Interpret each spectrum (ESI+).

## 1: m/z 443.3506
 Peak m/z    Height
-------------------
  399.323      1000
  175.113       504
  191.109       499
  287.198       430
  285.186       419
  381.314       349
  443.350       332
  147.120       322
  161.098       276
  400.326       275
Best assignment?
Formula: undetermined. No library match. It comes off at 339 s.

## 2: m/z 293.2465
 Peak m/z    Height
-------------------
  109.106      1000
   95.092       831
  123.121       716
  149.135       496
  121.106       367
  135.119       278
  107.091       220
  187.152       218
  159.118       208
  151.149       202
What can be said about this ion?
Ion formula C19H33O2+; adduct and structure open. A better scan would help confirm this. Some main peaks are unassigned, so the spectrum may be mixed. It comes off at 343 s.

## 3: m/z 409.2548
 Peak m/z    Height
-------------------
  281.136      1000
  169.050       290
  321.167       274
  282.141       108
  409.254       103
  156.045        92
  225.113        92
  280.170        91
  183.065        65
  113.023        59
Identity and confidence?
Formula: undetermined. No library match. It comes off at 347 s.

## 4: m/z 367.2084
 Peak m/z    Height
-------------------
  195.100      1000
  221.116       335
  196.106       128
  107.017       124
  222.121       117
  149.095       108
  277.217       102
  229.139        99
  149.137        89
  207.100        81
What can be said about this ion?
Best ion formula, uncertain: C18H32NaO6+. (p = 0.77). It comes off at 351 s.
Fragment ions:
149.095 = C8H14NaO+
195.100 = C9H16NaO3+ (loss of C9H16O3)
207.100 = C10H16NaO3+ (loss of C8H16O3)
221.116 = C11H18NaO3+ (loss of C7H14O3)

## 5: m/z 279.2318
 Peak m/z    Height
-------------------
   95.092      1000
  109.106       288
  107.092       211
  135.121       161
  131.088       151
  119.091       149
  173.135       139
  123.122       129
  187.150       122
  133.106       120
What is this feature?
Ion formula C18H31O2+; adduct and structure open. A better scan would help confirm this. Some main peaks are unassigned, so the spectrum may be mixed. It comes off at 361 s.

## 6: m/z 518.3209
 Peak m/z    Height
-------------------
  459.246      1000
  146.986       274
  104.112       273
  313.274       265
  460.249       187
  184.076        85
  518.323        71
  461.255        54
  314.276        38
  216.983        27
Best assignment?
Ion formula C24H50NNaO7P+; adduct and structure open. It comes off at 361 s.

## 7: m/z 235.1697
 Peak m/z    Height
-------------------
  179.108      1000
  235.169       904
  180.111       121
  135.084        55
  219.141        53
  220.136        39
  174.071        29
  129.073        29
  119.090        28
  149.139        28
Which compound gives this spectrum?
Best ion formula, uncertain: C15H23O2+. The call may need more than this one scan. (p = 0.56). It comes off at 362 s.
Possible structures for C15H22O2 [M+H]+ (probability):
3,5-Ditert-butyl-4-hydroxybenzaldehyde, CC(C)(C)c1cc(C=O)cc(C(C)(C)C)c1O, p=0.39
3,5-Di-tert-butylsalicylaldehyde, CC(C)(C)c1cc(C=O)c(O)c(C(C)(C)C)c1, p=0.09
something else, p=0.52
Fragment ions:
179.108 = C11H15O2+ (loss of C4H8)
235.169 = C15H23O2+ (precursor)

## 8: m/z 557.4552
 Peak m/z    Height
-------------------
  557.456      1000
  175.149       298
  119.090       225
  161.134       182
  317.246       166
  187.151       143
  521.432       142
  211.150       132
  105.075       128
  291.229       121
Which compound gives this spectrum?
Ion formula C36H61O4+; adduct and structure open. It comes off at 365 s.

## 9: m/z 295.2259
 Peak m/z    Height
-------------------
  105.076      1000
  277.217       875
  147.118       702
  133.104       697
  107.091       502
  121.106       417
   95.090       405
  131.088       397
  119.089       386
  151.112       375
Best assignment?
Ion formula C18H31O3+; adduct and structure open. A better scan would help confirm this. Some main peaks are unassigned, so the spectrum may be mixed. It comes off at 366 s.

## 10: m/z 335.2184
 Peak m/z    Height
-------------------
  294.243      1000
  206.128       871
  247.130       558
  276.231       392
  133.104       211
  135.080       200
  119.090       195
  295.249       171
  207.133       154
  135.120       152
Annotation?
Best ion formula, uncertain: C18H32NaO4+. A better scan would help confirm this. Some main peaks are unassigned, so the spectrum may be mixed. It comes off at 367 s.

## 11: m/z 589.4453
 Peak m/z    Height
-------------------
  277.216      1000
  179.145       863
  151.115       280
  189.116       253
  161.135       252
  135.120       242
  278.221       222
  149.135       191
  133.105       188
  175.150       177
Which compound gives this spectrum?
Formula: undetermined. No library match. It comes off at 372 s.

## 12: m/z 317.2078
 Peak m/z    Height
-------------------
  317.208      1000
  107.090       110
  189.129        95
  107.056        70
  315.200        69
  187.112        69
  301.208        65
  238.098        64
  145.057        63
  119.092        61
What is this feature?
Best ion formula, uncertain: C18H30NaO3+. A better scan would help confirm this. It comes off at 373 s.

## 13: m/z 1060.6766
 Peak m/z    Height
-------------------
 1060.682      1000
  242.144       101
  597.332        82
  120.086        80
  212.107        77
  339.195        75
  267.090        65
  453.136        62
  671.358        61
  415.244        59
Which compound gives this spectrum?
C50H91N11NaO12+; most likely C50H91N11O12 as [M+Na]+. No structure assigned. This ion alone may not settle the call. (p = 0.87). It comes off at 376 s.
Fragment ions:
242.144 = C15H18N2O+•
1060.682 = C50H91N11NaO12+ (precursor)

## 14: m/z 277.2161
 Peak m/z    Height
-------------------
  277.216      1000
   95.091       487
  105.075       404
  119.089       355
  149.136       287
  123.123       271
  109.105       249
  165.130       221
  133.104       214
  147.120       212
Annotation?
Best ion formula, uncertain: C18H29O2+. Some main peaks are unassigned, so the spectrum may be mixed. It comes off at 377 s.

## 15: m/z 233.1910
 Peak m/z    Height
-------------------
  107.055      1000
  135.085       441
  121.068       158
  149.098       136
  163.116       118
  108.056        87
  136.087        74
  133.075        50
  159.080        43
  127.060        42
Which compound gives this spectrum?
Best ion formula, uncertain: C16H25O+. The call may need more than this one scan. Some main peaks are unassigned, so the spectrum may be mixed. It comes off at 378 s.

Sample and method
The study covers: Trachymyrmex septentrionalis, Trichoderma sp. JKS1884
Instrument: maXis
Treatment: PBS control
Extract: dichloromethane:methanol 2:1
Material: fungus garden
Time: day 2
Project: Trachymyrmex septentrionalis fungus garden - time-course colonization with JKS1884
